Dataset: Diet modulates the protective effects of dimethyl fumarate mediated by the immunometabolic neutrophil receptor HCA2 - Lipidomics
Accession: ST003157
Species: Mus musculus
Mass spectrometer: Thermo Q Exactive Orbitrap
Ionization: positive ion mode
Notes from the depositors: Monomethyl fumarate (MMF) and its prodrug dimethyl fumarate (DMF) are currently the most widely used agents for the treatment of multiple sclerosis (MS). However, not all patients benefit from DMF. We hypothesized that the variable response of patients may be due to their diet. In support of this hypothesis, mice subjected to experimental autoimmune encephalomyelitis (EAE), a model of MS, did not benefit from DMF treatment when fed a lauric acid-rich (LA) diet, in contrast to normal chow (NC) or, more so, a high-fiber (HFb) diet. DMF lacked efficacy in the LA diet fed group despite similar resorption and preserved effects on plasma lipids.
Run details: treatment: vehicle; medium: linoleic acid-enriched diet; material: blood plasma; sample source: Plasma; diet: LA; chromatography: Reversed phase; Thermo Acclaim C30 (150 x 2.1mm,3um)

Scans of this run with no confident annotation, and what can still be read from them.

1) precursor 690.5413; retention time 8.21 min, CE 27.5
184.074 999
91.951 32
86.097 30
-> Ion formula C38H77NO7P+; adduct and structure open. Class: Glycerophospholipids. A better scan would help confirm this. Estimated probability 0.97.

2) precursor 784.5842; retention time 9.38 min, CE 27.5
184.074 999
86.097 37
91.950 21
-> Ion C44H83NO8P+, likely [M+H]+ of C44H82NO8P; structure open. Class: Glycerophospholipids. Estimated probability 0.88.

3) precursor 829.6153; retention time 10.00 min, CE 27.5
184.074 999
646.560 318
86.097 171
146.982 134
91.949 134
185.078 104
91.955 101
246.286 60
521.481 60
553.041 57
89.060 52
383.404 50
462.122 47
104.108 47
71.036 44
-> Ion formula C47H87N2NaO6P+; adduct and structure open. Class: Sphingolipids. A better scan would help confirm this. Estimated probability 0.93.

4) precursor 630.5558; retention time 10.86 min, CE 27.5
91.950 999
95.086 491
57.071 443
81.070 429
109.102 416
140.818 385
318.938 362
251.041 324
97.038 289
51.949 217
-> Ion formula probably C41H73O4+. The selected precursor is its M+1 isotope peak.

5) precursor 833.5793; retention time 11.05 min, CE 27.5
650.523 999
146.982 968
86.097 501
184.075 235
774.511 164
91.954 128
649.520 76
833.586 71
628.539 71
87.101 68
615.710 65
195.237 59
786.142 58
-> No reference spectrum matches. No confident formula. Precursor loses C3H9N to 774.511. Low-mass fragments fit 86.097 C5H12N+.

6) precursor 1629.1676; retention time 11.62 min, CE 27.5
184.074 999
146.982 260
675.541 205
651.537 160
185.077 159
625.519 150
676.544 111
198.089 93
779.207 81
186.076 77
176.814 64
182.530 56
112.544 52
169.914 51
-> Probably PC 38:6, C46H80NO8P, as [2M+NH4]+. This ion alone may not settle the call. Estimated probability 0.87.

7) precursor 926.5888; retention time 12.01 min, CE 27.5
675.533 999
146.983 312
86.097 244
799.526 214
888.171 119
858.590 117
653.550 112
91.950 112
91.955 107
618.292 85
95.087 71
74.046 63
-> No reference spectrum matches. No confident formula. Low-mass fragments fit 95.087 C7H11+, 86.097 C5H12N+. Often a marker: 86.097 (leucine or isoleucine immonium); isomers are possible.

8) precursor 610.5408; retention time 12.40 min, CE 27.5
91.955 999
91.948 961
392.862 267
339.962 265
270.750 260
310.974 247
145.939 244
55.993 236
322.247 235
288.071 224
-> Likely inorganic or metal-containing ion. Estimated probability 0.65.

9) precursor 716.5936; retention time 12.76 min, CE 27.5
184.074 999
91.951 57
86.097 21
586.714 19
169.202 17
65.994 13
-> Probably PC O-33:0, C41H84NO7P, as [M+H-H2O]+. Estimated probability 0.71.

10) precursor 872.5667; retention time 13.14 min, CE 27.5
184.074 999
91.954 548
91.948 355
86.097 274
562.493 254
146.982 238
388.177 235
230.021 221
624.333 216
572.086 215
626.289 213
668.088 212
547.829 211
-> Ion formula probably C46H83NO12P+. Estimated probability 0.61.

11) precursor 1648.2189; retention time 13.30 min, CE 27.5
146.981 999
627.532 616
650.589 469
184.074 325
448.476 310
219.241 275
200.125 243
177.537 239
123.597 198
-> Ion formula probably C94H173N2O16P2+. This ion alone may not settle the call. Much of the strong signal is not assigned to this ion.

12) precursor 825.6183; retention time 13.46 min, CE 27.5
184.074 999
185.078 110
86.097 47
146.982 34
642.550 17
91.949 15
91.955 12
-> Ion formula probably C46H86N2O8P+. This ion alone may not settle the call. Estimated probability 0.66. The spectrum may be mixed.

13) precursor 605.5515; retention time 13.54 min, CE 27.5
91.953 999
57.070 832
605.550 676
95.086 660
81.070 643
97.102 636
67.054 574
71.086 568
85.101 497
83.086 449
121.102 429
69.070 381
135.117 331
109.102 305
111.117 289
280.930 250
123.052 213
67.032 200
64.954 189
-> Ion formula probably C39H73O4+. A better scan would help confirm this. Estimated probability 0.70.

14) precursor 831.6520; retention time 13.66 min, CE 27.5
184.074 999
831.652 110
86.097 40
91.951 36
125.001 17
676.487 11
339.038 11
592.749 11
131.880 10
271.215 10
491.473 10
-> Ion formula probably C46H92N2O8P+. Estimated probability 0.56. The spectrum may be mixed.

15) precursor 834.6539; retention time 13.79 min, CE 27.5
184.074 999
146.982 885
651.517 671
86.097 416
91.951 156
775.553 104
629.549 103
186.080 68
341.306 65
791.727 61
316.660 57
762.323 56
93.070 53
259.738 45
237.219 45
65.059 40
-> Ion formula probably C47H91N2NaO6P+. The selected precursor is its M+1 isotope peak. Estimated probability 0.88. The spectrum may be mixed.

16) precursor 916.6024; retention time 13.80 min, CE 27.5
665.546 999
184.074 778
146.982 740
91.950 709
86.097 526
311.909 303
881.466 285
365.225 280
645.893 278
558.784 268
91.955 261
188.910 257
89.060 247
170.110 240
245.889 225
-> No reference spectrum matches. No confident formula. Low-mass fragments fit 89.060 C4H9O2+, 86.097 C5H12N+. Often a marker: 89.060 (polyethylene glycol unit); isomers are possible.

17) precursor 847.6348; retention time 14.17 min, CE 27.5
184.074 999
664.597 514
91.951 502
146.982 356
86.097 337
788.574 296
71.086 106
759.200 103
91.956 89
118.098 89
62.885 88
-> Ion formula probably C49H88N2O7P+. This ion alone may not settle the call. Estimated probability 0.68.

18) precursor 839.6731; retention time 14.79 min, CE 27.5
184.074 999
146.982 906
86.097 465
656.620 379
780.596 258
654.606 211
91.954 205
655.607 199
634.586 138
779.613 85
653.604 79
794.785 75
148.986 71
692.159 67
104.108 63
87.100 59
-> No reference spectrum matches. No confident formula. Low-mass fragments fit 104.108 C5H14NO+, 86.097 C5H12N+.

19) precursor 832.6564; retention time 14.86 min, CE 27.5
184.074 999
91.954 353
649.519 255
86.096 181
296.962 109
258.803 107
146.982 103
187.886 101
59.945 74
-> Ion formula probably C50H91NO6P+. This ion alone may not settle the call. Estimated probability 0.78.

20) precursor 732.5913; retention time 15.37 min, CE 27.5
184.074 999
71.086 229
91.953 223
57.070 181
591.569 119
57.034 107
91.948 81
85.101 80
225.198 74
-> Ion formula probably C41H83NO7P+. Class: Glycerophospholipids. Estimated probability 0.85.

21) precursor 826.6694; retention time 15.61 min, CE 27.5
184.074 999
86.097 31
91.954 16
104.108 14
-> Ion C48H93NO7P+, likely [M+H]+ of C48H92NO7P; structure open. Class: Glycerophospholipids. Estimated probability 0.87.

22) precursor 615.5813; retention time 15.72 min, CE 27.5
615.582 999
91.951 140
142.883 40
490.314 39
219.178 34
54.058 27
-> Ion formula probably C38H76N2NaO2+. This ion alone may not settle the call.
